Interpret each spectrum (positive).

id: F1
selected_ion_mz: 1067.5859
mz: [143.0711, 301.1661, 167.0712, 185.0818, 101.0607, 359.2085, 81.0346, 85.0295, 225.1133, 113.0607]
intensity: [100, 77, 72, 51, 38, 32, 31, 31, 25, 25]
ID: Fragments with one fitting formula: 143.0711 C7H11O3+, 113.0607 C6H9O2+, 101.0607 C5H9O2+, 85.0295 C4H5O2+, 81.0346 C5H5O+. Formula: undetermined. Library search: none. RT 8.6 min.

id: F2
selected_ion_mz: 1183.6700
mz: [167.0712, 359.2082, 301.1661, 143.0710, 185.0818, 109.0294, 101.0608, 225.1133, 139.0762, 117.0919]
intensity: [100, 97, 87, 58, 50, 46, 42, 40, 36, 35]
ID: Fragments with one fitting formula: 143.0710 C7H11O3+, 117.0919 C6H13O2+, 109.0294 C6H5O2+, 101.0608 C5H9O2+. Formula: undetermined. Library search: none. RT 8.7 min.

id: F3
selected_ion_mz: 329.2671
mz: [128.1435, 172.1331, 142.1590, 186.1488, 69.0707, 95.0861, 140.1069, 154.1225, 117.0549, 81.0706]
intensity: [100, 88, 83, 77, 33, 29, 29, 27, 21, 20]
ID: Tentative composition C19H37O4+. Some main peaks are unassigned, so the spectrum may be mixed. RT 8.7 min.

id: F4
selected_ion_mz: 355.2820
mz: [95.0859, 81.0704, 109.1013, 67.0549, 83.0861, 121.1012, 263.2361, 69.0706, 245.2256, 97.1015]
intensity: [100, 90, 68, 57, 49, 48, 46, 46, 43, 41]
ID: Fragments with one fitting formula: 109.1013 C8H13+, 97.1015 C7H13+, 95.0859 C7H11+, 83.0861 C6H11+, 81.0704 C6H9+, 69.0706 C5H9+, 67.0549 C5H7+. Formula: undetermined. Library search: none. RT 8.8 min.

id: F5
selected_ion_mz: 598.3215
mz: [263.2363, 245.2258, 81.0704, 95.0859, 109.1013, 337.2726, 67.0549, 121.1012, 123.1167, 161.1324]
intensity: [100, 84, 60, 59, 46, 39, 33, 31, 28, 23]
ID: Fragments with one fitting formula: 109.1013 C8H13+, 95.0859 C7H11+, 81.0704 C6H9+, 67.0549 C5H7+. Formula: undetermined. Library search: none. RT 8.8 min.

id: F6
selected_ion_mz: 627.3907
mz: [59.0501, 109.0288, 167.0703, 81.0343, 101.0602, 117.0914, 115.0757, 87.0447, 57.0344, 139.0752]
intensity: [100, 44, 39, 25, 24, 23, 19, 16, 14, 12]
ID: Fragments with one fitting formula: 109.0288 C6H5O2+, 101.0602 C5H9O2+, 87.0447 C4H7O2+, 81.0343 C5H5O+, 59.0501 C3H7O+, 57.0344 C3H5O+. Formula: undetermined. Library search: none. RT 8.8 min.

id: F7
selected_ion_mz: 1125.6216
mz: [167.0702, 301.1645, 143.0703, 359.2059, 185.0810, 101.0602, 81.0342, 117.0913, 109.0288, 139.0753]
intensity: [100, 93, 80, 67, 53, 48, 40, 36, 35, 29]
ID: Fragments with one fitting formula: 109.0288 C6H5O2+, 101.0602 C5H9O2+, 81.0342 C5H5O+. Formula: undetermined. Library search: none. RT 8.8 min.

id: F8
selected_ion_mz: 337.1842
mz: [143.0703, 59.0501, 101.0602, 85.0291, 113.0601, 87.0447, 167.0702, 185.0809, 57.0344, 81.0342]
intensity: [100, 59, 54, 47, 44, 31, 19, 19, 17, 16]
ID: C15H29O8+; most likely C15H28O8 as [M+H]+. No structure assigned. (p = 0.88). RT 8.8 min.
Fragment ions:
  143.0703: C7H11O3+
  113.0601: C6H9O2+
  101.0602: C5H9O2+
  87.0447: C4H7O2+
  85.0291: C4H5O2+
  81.0342: C5H5O+
  59.0501: C3H7O+
  57.0344: C3H5O+

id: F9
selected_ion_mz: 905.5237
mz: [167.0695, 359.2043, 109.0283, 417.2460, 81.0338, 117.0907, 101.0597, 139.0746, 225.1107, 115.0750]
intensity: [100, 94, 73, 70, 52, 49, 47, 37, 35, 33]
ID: Fragments with one fitting formula: 81.0338 C5H5O+. Formula: undetermined. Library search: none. RT 8.8 min.

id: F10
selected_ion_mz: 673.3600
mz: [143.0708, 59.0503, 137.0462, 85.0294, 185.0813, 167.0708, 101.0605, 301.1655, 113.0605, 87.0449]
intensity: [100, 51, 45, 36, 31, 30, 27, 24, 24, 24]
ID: Fragments with one fitting formula: 113.0605 C6H9O2+, 101.0605 C5H9O2+, 87.0449 C4H7O2+, 85.0294 C4H5O2+. Formula: undetermined. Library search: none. RT 8.8 min.

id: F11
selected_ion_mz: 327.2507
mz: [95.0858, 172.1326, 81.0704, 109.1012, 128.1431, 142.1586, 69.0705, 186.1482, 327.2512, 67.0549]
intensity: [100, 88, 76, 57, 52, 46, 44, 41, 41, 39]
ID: Fragments with one fitting formula: 95.0858 C7H11+, 81.0704 C6H9+, 69.0705 C5H9+, 67.0549 C5H7+. Formula: undetermined. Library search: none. RT 8.9 min.

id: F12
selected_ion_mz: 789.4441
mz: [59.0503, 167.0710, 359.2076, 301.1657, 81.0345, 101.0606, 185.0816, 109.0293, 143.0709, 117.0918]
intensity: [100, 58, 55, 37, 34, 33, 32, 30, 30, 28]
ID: Fragments with one fitting formula: 143.0709 C7H11O3+, 117.0918 C6H13O2+, 109.0293 C6H5O2+, 101.0606 C5H9O2+, 81.0345 C5H5O+. Formula: undetermined. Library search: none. RT 8.9 min.

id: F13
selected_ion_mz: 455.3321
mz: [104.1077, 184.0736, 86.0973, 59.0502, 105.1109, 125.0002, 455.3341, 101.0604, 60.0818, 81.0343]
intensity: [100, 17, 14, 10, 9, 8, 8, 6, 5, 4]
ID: Fragments with one fitting formula: 104.1077 C5H14NO+, 101.0604 C5H9O2+, 86.0973 C5H12N+, 60.0818 C3H10N+, 59.0502 C3H7O+. Formula: undetermined. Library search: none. RT 9.0 min.

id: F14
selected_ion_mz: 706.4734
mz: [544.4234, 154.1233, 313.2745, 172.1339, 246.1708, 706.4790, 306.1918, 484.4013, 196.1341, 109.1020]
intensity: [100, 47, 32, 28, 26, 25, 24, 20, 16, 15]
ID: C36H68NO12+; most likely C36H67NO12 as [M+H]+. No structure assigned. (p = 0.84). RT 9.2 min.
Fragment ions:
  706.4790: precursor
  544.4234: C30H58NO7+
  484.4013: C28H54NO5+
  246.1708: C12H24NO4+
  196.1341: C11H18NO2+
  172.1339: C9H18NO2+
  154.1233: C9H16NO+
  109.1020: C8H13+

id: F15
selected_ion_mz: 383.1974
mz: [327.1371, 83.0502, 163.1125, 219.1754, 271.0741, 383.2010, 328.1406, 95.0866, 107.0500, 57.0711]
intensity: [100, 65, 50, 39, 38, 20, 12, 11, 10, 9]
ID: Losses from the precursor: C4H8 to 327.1371. Fragments with one fitting formula: 107.0500 C7H7O+, 95.0866 C7H11+, 83.0502 C5H7O+. Tentative formulas, best first: C22H27N2O4+ 0.15. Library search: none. RT 9.3 min.

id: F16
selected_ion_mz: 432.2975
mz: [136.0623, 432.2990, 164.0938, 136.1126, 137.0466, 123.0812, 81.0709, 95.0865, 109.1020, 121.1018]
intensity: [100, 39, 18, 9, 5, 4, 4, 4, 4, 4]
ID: C23H38N5O3+; most likely C23H37N5O3 as [M+H]+. No structure assigned. (p = 0.84). RT 9.3 min.
Candidates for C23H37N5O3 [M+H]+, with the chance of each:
  O=C(O)CCCCCCCCCCCCCCCCC(=O)Nc1ncnc2nc[nH]c12 (in silico): 0.14
  10-(6-aminopurin-9-yl)-8-oxooctadecanoic acid, CCCCCCCCC(CC(=O)CCCCCCC(=O)O)n1cnc2c(N)ncnc21: 0.11
  9-(6-aminopurin-9-yl)-8-oxooctadecanoic acid, CCCCCCCCCC(C(=O)CCCCCCC(=O)O)n1cnc2c(N)ncnc21: 0.07
  something else: 0.68
Fragment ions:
  432.2990: precursor
  164.0938: C7H10N5+
  137.0466: C5H5N4O+
  136.1126: C9H14N+
  136.0623: C5H6N5+
  81.0709: C6H9+

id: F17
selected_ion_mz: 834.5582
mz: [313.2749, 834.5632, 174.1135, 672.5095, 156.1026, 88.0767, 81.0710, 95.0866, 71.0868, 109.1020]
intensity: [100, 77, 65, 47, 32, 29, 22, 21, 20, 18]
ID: Losses from the precursor: C6H10O5 to 672.5095. Fragments with one fitting formula: 174.1135 C8H16NO3+, 109.1020 C8H13+, 95.0866 C7H11+, 88.0767 C4H10NO+, 81.0710 C6H9+. Formula: undetermined. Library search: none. RT 9.3 min.

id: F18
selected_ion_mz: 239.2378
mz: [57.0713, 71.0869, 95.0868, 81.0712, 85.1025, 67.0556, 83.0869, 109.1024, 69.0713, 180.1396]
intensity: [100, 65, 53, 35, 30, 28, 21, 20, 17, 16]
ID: Fragments with one fitting formula: 109.1024 C8H13+. Formula: undetermined. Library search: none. RT 9.4 min.

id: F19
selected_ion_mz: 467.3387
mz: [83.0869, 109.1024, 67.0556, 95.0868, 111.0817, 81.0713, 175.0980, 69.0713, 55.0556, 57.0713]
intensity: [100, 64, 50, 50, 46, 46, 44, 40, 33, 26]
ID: Fragments with one fitting formula: 111.0817 C7H11O+, 109.1024 C8H13+, 95.0868 C7H11+. Formula: undetermined. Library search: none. RT 9.4 min.

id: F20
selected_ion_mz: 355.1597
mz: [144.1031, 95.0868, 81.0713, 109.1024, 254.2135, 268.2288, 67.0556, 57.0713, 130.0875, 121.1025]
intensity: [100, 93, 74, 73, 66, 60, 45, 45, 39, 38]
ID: Fragments with one fitting formula: 144.1031 C7H14NO2+, 130.0875 C6H12NO2+, 109.1024 C8H13+. Formula: undetermined. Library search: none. RT 9.4 min.

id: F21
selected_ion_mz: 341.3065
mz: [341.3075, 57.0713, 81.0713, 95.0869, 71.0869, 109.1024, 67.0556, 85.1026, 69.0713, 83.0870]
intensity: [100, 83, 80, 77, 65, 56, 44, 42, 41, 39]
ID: Tentative composition C21H41O3+. A better scan would help confirm this. (p = 0.73). RT 9.4 min.
Fragment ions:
  341.3075: precursor
  109.1024: C8H13+
  95.0869: C7H11+
  85.1026: C6H13+
  83.0870: C6H11+
  81.0713: C6H9+
  71.0869: C5H11+
  69.0713: C5H9+
  67.0556: C5H7+

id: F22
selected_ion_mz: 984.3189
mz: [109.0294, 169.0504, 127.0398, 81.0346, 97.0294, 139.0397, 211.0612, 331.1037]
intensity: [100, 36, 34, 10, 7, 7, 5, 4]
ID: Tentatively CC(=O)OCC1OC(OC2C(OC(C)=O)C(COC(C)=O)OC(OC3C(OC(C)=O)OC(COC(C)=O)C(OC(C)=O)C3OC(C)=O)C2OC(C)=O)C(OC(C)=O)C(OC(C)=O)C1OC(C)=O or a related isomer (C40H54O27, [M+NH4]+). (p = 0.52). RT 9.5 min.
Fragment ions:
  211.0612: C10H11O5+
  169.0504: C8H9O4+
  139.0397: C7H7O3+
  127.0398: C6H7O3+
  109.0294: C6H5O2+
  97.0294: C5H5O2+
  81.0346: C5H5O+

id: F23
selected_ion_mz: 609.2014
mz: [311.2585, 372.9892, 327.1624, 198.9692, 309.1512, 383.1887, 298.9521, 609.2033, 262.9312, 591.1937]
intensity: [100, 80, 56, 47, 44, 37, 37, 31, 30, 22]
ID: Losses from the precursor: H2O to 591.1937. Formula: undetermined. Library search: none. RT 9.6 min.

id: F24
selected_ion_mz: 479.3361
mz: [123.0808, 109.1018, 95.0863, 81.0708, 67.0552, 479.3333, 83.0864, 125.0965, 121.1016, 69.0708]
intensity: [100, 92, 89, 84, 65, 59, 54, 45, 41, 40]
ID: Tentative formulas, best first: C28H47O6+ 0.79. Assuming C28H47O6+: fragments: 109.1018 C8H13+, 95.0863 C7H11+, 83.0864 C6H11+, 81.0708 C6H9+, 69.0708 C5H9+, 67.0552 C5H7+. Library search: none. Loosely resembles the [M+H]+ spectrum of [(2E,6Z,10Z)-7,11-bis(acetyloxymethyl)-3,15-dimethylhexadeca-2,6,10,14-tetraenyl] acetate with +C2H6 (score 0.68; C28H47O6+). RT 9.6 min.

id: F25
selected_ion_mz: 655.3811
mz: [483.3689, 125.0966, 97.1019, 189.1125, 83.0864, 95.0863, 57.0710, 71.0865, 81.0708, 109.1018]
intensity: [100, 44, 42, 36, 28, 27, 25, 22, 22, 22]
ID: Composition C31H60O12P+; not identified further. (p = 0.99). RT 9.6 min.
Fragment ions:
  189.1125: C9H17O4+
  109.1018: C8H13+
  97.1019: C7H13+
  95.0863: C7H11+
  83.0864: C6H11+
  81.0708: C6H9+
  71.0865: C5H11+
  57.0710: C4H9+

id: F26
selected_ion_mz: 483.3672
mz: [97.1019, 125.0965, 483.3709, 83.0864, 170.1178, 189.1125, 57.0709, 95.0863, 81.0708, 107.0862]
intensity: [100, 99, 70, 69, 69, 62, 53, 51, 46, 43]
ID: Tentative composition C28H51O6+. Another ion of the same compound would help confirm this. (p = 0.83). RT 9.7 min.
Fragment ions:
  483.3709: precursor
  189.1125: C9H17O4+
  107.0862: C8H11+
  97.1019: C7H13+
  95.0863: C7H11+
  83.0864: C6H11+
  81.0708: C6H9+
  57.0709: C4H9+

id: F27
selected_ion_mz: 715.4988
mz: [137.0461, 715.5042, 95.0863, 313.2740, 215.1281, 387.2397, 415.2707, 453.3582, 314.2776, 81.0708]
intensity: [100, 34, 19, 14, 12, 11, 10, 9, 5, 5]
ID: Fragments with one fitting formula: 95.0863 C7H11+, 81.0708 C6H9+. Formula: undetermined. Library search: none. RT 9.7 min.

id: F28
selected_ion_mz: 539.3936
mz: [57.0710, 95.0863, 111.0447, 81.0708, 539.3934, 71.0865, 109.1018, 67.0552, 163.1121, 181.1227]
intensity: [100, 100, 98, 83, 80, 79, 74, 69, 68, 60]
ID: Fragments with one fitting formula: 111.0447 C6H7O2+, 109.1018 C8H13+, 95.0863 C7H11+, 81.0708 C6H9+, 71.0865 C5H11+, 67.0552 C5H7+. Formula: undetermined. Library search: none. RT 9.7 min.

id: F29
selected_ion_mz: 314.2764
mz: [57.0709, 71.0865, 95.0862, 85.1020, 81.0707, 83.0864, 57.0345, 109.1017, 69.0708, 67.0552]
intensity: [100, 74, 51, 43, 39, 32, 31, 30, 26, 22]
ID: Fragments with one fitting formula: 109.1017 C8H13+, 95.0862 C7H11+, 85.1020 C6H13+, 83.0864 C6H11+, 81.0707 C6H9+, 71.0865 C5H11+, 69.0708 C5H9+, 67.0552 C5H7+, 57.0709 C4H9+. Formula: undetermined. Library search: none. RT 9.7 min.

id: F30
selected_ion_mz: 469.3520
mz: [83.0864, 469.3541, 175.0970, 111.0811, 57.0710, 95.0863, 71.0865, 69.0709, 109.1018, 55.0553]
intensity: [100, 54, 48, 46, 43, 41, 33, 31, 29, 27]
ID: Tentative composition C27H49O6+. (p = 0.88). RT 9.7 min.
Fragment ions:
  469.3541: precursor
  175.0970: C8H15O4+
  111.0811: C7H11O+
  109.1018: C8H13+
  95.0863: C7H11+
  83.0864: C6H11+
  71.0865: C5H11+
  69.0709: C5H9+
  57.0710: C4H9+
  55.0553: C4H7+

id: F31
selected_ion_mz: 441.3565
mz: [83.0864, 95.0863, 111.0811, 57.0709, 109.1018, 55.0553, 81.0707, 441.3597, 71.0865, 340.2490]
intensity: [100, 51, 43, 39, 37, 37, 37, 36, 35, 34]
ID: Fragments with one fitting formula: 111.0811 C7H11O+, 109.1018 C8H13+, 95.0863 C7H11+, 83.0864 C6H11+, 81.0707 C6H9+, 71.0865 C5H11+. Formula: undetermined. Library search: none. RT 9.7 min.

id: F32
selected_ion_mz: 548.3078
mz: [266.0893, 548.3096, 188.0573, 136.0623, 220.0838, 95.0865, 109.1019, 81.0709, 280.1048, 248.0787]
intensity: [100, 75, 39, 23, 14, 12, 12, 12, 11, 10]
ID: Fragments with one fitting formula: 109.1019 C8H13+, 95.0865 C7H11+, 81.0709 C6H9+. Formula: undetermined. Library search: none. RT 9.8 min.

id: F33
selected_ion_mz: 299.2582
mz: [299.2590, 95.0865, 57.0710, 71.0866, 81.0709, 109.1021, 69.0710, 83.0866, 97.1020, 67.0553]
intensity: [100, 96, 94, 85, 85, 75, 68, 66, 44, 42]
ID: Fragments with one fitting formula: 109.1021 C8H13+, 97.1020 C7H13+, 95.0865 C7H11+, 83.0866 C6H11+, 81.0709 C6H9+, 71.0866 C5H11+, 69.0710 C5H9+, 67.0553 C5H7+. Formula: undetermined. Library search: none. RT 9.8 min.

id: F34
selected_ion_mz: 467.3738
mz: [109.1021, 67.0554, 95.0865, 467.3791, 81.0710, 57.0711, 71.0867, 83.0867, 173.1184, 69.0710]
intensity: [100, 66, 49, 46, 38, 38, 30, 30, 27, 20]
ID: Tentative composition C28H51O5+. (p = 0.81). RT 9.9 min.
Fragment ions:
  467.3791: precursor
  173.1184: C9H17O3+
  109.1021: C8H13+
  95.0865: C7H11+
  83.0867: C6H11+
  81.0710: C6H9+
  71.0867: C5H11+
  69.0710: C5H9+
  67.0554: C5H7+
  57.0711: C4H9+

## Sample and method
Source given for the study: environmental samples
Run details: material: algae extract; method: laboratory 12; extract: PPL solid-phase extraction
Dataset: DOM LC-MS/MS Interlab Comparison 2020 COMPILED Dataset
